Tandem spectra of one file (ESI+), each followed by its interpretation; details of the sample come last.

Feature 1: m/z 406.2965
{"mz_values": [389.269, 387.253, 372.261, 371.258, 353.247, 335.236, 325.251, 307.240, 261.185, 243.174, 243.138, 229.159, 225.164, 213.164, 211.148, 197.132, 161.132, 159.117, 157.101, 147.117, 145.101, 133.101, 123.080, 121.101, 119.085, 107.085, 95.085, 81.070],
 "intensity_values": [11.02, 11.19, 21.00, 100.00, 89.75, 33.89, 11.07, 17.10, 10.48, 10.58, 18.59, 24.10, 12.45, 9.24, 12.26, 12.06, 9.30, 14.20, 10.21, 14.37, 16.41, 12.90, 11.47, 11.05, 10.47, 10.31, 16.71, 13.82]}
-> Likely formula C24H36O4 ([M+NH4]+, ion C24H40NO4+). This scan alone may not settle the call. It comes off at 211 s.
Candidates for C24H36O4 [M+NH4]+, with the chance of each: 3,12-Diketocholanic acid, CC(CCC(=O)O)C1CCC2C3CCC4CC(=O)CCC4(C)C3CC(=O)C12C: 36%; 3,6-Diketocholanic acid, CC(CCC(=O)O)C1CCC2C3CC(=O)C4CC(=O)CCC4(C)C3CCC12C: 4%; not listed: 60%
Fragment ions: m/z 389.269 C24H37O4+; m/z 371.258 C24H35O3+; m/z 353.247 C24H33O2+; m/z 335.236 C24H31O+; m/z 325.251 C23H33O+; m/z 261.185 C17H25O2+; m/z 243.174 C17H23O+; m/z 229.159 C16H21O+; m/z 213.164 C16H21+; m/z 211.148 C16H19+; m/z 197.132 C15H17+; m/z 161.132 C12H17+; m/z 159.117 C12H15+; m/z 157.101 C12H13+; m/z 147.117 C11H15+; m/z 145.101 C11H13+; m/z 123.080 C8H11O+; m/z 119.085 C9H11+; m/z 107.085 C8H11+; m/z 95.085 C7H11+; m/z 81.070 C6H9+

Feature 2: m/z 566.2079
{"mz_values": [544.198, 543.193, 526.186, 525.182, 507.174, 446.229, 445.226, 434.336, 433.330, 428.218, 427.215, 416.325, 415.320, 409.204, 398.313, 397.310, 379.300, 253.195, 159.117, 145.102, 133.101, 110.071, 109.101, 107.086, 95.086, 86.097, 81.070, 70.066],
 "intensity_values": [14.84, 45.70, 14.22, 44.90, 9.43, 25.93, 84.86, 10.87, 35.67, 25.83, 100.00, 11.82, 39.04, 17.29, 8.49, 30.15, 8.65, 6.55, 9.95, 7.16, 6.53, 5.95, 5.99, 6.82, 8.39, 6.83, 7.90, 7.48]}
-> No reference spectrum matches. Formula: undetermined. Small ions: 159.117 C12H15+, 145.102 C11H13+, 109.101 C8H13+, 107.086 C8H11+, 95.086 C7H11+, 86.097 C5H12N+, 81.070 C6H9+, 70.066 C4H8N+. It comes off at 212 s.

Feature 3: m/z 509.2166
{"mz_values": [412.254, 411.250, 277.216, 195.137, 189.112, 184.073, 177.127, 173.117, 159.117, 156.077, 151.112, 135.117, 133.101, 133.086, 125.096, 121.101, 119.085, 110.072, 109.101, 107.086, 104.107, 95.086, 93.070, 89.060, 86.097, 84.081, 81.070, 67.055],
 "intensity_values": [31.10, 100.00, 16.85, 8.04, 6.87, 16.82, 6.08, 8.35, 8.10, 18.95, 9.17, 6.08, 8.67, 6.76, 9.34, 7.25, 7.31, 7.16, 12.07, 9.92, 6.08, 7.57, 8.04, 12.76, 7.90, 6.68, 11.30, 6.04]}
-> Likely formula C24H38O8S ([M+Na]+, ion C24H38NaO8S+). This scan alone may not settle the call. It comes off at 212 s.
Candidates for C24H38O8S [M+Na]+, with the chance of each: CC(CCC(=O)O)C1CCC2C3C(O)CC4CC(OS(=O)(=O)O)CCC4(C)C3CC(=O)C12C (in silico): 12%; CC(CCC(=O)O)C1CCC2C3C(OS(=O)(=O)O)CC4CC(=O)CCC4(C)C3CC(O)C12C: 11%; CC(CCC(=O)O)C1CCC2C3C(=O)CC4CC(O)CCC4(C)C3CC(OS(=O)(=O)O)C12C (in silico): 3%; not listed: 74%
Fragment ions: m/z 411.250 C24H36NaO4+; m/z 277.216 C18H29O2+; m/z 195.137 C12H19O2+; m/z 189.112 C9H17O4+; m/z 184.073 C9H12O4+•; m/z 177.127 C12H17O+; m/z 173.117 C9H17O3+; m/z 159.117 C12H15+; m/z 151.112 C10H15O+; m/z 135.117 C10H15+; m/z 125.096 C8H13O+; m/z 119.085 C9H11+; m/z 109.101 C8H13+; m/z 107.086 C8H11+; m/z 95.086 C7H11+; m/z 93.070 C7H9+; m/z 89.060 C4H9O2+; m/z 81.070 C6H9+; m/z 67.055 C5H7+

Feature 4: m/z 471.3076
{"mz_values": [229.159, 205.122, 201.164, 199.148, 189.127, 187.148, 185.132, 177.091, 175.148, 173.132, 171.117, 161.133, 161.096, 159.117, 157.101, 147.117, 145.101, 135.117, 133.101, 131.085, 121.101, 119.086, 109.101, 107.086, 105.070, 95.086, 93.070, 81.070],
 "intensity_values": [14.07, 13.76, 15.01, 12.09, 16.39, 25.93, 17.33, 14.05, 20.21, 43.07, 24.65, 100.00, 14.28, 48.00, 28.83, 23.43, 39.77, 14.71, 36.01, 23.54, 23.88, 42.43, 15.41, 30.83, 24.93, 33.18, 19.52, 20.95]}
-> Likely formula C29H42O5 ([M+H]+, ion C29H43O5+). It comes off at 213 s.
Fragment ions: m/z 229.159 C16H21O+; m/z 205.122 C13H17O2+; m/z 201.164 C15H21+; m/z 199.148 C15H19+; m/z 189.127 C13H17O+; m/z 187.148 C14H19+; m/z 185.132 C14H17+; m/z 177.091 C11H13O2+; m/z 175.148 C13H19+; m/z 173.132 C13H17+; m/z 171.117 C13H15+; m/z 161.133 C12H17+; m/z 161.096 C11H13O+; m/z 159.117 C12H15+; m/z 157.101 C12H13+; m/z 147.117 C11H15+; m/z 145.101 C11H13+; m/z 135.117 C10H15+; m/z 131.085 C10H11+; m/z 119.086 C9H11+; m/z 109.101 C8H13+; m/z 107.086 C8H11+; m/z 105.070 C8H9+; m/z 95.086 C7H11+; m/z 93.070 C7H9+; m/z 81.070 C6H9+

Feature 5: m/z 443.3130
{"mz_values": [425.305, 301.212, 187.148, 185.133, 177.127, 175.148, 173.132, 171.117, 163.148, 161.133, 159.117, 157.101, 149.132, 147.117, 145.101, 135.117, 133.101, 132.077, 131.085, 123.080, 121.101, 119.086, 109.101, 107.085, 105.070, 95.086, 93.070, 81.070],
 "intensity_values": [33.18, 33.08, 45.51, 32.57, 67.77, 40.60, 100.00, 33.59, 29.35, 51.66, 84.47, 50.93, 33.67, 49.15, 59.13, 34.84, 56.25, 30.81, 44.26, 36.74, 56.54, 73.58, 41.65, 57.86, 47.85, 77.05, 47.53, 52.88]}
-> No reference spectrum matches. Ranked ion formulas (unconfirmed): C23H43N2O6+ (score 0.12, explains 100%). Small ions: 173.132 C13H17+, 171.117 C13H15+, 163.148 C12H19+, 161.133 C12H17+, 159.117 C12H15+, 157.101 C12H13+, 149.132 C11H17+, 147.117 C11H15+, 145.101 C11H13+, 135.117 C10H15+, 131.085 C10H11+, 123.080 C8H11O+, 119.086 C9H11+, 109.101 C8H13+, 107.085 C8H11+, 105.070 C8H9+, 95.086 C7H11+, 93.070 C7H9+, 81.070 C6H9+. It comes off at 213 s.

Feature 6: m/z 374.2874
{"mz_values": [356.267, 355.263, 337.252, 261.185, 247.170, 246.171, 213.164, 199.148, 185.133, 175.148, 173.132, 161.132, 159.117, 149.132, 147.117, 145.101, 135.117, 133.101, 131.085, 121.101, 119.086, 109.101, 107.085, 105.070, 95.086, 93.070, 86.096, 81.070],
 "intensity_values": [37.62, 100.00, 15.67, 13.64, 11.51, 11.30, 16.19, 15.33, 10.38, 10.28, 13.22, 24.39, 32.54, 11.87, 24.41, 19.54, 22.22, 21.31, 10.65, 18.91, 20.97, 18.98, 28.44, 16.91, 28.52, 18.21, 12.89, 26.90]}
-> Ion formula probably C20H40NO5+. This scan alone may not settle the call. It comes off at 214 s.
Fragment ions: m/z 261.185 C17H25O2+; m/z 246.171 C12H24NO4+; m/z 199.148 C15H19+; m/z 185.133 C14H17+; m/z 175.148 C13H19+; m/z 173.132 C13H17+; m/z 161.132 C12H17+; m/z 159.117 C12H15+; m/z 149.132 C11H17+; m/z 147.117 C11H15+; m/z 145.101 C11H13+; m/z 135.117 C10H15+; m/z 131.085 C10H11+; m/z 119.086 C9H11+; m/z 109.101 C8H13+; m/z 107.085 C8H11+; m/z 105.070 C8H9+; m/z 95.086 C7H11+; m/z 93.070 C7H9+; m/z 86.096 C5H12N+; m/z 81.070 C6H9+

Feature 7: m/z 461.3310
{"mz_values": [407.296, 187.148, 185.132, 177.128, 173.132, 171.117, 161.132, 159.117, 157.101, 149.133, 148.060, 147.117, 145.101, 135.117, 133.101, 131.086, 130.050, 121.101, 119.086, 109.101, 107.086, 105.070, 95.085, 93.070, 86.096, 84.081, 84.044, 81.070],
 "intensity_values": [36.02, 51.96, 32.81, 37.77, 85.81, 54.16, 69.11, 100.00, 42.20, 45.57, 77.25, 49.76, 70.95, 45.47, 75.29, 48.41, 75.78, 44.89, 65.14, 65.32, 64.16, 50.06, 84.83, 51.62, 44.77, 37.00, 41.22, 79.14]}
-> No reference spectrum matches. Formula: undetermined. Small ions: 173.132 C13H17+, 171.117 C13H15+, 161.132 C12H17+, 159.117 C12H15+, 157.101 C12H13+, 149.133 C11H17+, 147.117 C11H15+, 145.101 C11H13+, 135.117 C10H15+, 131.086 C10H11+, 130.050 C5H8NO3+, 119.086 C9H11+, 109.101 C8H13+, 107.086 C8H11+, 105.070 C8H9+, 95.085 C7H11+, 93.070 C7H9+, 86.096 C5H12N+, 84.081 C5H10N+, 84.044 C4H6NO+, 81.070 C6H9+. Often a marker: 86.096 (leucine or isoleucine immonium), 84.081 (lysine or pipecolate immonium), 84.044 (glutamate or glutamine fragment); isomers are possible. It comes off at 215 s.

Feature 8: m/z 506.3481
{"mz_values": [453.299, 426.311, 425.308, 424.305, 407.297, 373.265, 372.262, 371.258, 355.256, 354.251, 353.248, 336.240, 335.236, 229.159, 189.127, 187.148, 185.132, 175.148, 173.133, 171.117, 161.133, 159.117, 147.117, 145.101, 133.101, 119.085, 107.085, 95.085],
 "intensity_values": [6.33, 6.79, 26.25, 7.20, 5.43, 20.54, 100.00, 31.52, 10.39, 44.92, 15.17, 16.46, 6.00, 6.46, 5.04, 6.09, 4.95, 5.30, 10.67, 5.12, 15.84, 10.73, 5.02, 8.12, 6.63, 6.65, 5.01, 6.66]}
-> Ion formula probably C29H48NO6+. This scan alone may not settle the call. Some main peaks are unassigned, so the spectrum may be mixed. It comes off at 215 s.

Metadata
Organism or sample type: Mus musculus
Mass spectrometer: Q Exactive
Preparation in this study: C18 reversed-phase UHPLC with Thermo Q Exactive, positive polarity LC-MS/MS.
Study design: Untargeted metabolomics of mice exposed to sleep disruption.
Strain: C57BL/6N
Method: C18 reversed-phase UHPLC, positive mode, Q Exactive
Treatment: sleep disruption (group not specified)
Data set: ONR MouseStudy
MassIVE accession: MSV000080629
